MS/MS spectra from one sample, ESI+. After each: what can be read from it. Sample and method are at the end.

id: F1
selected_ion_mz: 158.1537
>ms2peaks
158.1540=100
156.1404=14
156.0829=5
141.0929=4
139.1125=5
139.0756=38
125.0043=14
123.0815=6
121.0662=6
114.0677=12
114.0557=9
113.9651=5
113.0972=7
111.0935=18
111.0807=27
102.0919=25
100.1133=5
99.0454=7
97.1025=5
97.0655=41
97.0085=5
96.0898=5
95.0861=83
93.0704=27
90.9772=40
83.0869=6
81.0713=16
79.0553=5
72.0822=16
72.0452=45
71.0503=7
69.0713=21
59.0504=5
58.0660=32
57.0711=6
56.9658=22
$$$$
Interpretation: Ion C9H20NO+, likely [M+H]+ of C9H19NO; structure open. Retention time: 0.8 min.

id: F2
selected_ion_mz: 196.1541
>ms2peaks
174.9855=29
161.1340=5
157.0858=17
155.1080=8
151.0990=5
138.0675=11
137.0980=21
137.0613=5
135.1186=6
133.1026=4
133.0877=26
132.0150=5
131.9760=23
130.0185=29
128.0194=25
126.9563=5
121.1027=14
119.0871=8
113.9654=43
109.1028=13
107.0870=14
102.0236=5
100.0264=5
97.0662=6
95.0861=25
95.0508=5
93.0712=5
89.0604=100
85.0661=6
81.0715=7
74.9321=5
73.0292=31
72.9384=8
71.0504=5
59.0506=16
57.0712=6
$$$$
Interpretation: Ion C8H22NO4+, likely [M+NH4]+ of C8H18O4; structure open. Much of the strong signal is not assigned to this ion. Retention time: 0.8 min.

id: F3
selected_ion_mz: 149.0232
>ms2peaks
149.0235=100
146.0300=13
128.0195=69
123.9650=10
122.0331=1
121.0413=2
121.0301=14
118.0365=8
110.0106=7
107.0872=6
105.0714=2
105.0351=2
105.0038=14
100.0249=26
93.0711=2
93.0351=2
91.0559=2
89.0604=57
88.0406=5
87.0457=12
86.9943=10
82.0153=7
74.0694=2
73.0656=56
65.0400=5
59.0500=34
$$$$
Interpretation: Best ion formula, uncertain: C8H5O3+. May be an in-source fragment. Much of the strong signal is not assigned to this ion. Retention time: 0.8 min.

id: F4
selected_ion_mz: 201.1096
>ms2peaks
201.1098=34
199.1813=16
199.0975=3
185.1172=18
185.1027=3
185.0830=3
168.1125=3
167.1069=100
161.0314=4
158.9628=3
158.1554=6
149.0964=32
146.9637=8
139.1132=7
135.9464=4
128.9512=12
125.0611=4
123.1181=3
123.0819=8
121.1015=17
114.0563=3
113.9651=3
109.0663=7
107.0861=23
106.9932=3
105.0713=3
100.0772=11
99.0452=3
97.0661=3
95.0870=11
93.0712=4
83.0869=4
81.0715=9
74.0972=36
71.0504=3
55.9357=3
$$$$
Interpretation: Best ion formula, uncertain: C8H18NaO4+. Another ion of the same compound would help confirm this. Much of the strong signal is not assigned to this ion. Retention time: 0.8 min.

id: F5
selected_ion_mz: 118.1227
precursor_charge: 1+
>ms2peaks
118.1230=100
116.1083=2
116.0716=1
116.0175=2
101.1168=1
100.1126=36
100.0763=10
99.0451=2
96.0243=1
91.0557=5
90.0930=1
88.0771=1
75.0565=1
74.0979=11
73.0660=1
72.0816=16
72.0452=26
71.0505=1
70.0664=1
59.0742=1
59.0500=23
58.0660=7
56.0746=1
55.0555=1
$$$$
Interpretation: Ion C6H16NO+, likely [M+H]+ of C6H15NO; structure open. A better scan would help confirm this. Retention time: 0.8 min.
Fragment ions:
  m/z 58.0660 C3H8N+ (C3H8O lost)
  m/z 59.0500 C3H7O+ (C3H9N lost)
  m/z 72.0816 C4H10N+ (C2H6O lost)
  m/z 100.1126 C6H14N+ (H2O lost)
  m/z 118.1230 precursor
Ranked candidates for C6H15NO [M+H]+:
  34% N,N-Diethylethanolamine, CCN(CC)CCO
  6% 3-(ethylamino)butan-2-ol, CCNC(C)C(C)O
  60% something else

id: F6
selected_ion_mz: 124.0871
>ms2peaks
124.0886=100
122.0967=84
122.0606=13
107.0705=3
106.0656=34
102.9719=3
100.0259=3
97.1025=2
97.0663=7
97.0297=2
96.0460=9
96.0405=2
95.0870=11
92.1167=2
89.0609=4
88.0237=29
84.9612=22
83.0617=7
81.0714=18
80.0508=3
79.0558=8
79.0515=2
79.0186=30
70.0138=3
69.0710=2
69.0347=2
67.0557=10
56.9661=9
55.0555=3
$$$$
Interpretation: Unknown. Retention time: 0.8 min.

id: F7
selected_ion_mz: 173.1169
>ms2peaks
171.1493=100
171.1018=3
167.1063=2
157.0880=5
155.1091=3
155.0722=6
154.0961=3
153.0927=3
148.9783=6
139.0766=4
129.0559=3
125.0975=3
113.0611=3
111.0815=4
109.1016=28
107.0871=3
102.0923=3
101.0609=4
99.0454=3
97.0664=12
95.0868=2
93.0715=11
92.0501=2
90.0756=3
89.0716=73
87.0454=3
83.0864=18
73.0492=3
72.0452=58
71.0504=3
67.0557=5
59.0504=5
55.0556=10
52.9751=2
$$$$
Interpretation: Best ion formula, uncertain: C9H17O3+. Another ion of the same compound would help confirm this. Retention time: 0.8 min.

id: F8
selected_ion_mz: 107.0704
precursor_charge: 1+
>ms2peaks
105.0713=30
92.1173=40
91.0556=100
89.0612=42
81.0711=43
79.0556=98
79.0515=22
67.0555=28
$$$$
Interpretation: Best ion formula, uncertain: C4H11O3+. Retention time: 0.9 min.

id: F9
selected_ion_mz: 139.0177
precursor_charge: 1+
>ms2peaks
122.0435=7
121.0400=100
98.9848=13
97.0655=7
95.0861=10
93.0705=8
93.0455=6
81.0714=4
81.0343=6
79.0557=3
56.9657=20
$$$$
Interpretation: Reads as calcium adduct ion (CaC4H7N2O+). A better scan would help confirm this. Retention time: 0.9 min.

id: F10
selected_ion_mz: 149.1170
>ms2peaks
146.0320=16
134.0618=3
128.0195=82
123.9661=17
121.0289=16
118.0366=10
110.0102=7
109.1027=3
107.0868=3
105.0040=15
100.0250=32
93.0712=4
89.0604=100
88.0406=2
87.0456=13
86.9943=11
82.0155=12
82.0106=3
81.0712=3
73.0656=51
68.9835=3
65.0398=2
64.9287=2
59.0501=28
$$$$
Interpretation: Ion C7H17O3+, likely [M+H]+ of C7H16O3; structure open. Retention time: 0.9 min.

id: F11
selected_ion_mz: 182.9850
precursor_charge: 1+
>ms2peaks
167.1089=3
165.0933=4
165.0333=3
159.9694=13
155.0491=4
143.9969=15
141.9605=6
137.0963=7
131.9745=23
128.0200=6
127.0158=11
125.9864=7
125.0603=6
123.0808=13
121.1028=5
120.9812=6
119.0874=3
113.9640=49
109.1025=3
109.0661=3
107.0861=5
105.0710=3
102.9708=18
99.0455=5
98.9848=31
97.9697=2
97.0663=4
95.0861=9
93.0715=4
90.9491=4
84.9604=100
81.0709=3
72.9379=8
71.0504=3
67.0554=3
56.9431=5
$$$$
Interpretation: Likely inorganic or metal-containing ion. A better scan would help confirm this. Retention time: 0.9 min.

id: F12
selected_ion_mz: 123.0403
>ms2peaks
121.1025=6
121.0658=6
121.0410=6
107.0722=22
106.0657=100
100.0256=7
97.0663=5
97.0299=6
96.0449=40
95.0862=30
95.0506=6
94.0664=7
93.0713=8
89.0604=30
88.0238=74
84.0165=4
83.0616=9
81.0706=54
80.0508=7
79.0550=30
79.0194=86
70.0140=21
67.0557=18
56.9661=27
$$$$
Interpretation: Unassigned. Retention time: 0.9 min.

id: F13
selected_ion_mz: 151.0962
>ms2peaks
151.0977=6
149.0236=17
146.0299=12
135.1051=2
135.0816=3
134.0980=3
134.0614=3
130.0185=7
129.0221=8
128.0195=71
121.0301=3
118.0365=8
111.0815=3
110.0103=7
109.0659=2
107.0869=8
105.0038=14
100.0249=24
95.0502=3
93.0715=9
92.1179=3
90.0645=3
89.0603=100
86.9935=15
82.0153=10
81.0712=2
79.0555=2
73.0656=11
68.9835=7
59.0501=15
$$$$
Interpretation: Tentatively Triethylene glycol, OCCOCCOCCO or a related isomer (C6H14O4, [M+H]+). Retention time: 0.9 min.

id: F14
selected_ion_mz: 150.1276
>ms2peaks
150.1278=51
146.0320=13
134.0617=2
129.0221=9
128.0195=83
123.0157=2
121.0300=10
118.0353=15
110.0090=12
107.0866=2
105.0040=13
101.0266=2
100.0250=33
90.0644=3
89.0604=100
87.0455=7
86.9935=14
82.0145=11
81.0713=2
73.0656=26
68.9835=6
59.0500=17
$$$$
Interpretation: Best ion formula, uncertain: C10H16N+. This spectrum alone may not be enough to confirm it. Much of the strong signal is not assigned to this ion. Retention time: 0.9 min.

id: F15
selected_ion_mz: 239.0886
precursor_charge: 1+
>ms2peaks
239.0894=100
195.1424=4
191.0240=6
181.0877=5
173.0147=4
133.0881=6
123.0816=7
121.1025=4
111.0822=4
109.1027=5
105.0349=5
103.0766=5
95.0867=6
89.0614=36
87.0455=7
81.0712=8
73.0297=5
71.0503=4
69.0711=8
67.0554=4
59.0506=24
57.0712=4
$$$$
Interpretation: Composition C10H16NaO5+; not identified further. Another ion of the same compound would help confirm this. Retention time: 0.9 min.

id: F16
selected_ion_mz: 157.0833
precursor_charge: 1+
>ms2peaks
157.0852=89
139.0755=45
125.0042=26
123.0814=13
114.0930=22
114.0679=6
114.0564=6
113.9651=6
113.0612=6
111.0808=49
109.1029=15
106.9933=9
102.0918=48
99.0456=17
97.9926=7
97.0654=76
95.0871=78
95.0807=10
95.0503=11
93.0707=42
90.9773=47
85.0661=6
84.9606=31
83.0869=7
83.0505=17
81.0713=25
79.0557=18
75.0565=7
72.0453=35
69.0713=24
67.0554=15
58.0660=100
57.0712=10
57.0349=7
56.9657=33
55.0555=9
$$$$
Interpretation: Composition C6H14NaO3+; not identified further. Another ion of the same compound would help confirm this. Much of the strong signal is not assigned to this ion. Retention time: 0.9 min.

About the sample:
Species named by the depositors: Law enforcement seizures, Powder
Material: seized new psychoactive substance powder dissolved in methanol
Extract: methanol
Study: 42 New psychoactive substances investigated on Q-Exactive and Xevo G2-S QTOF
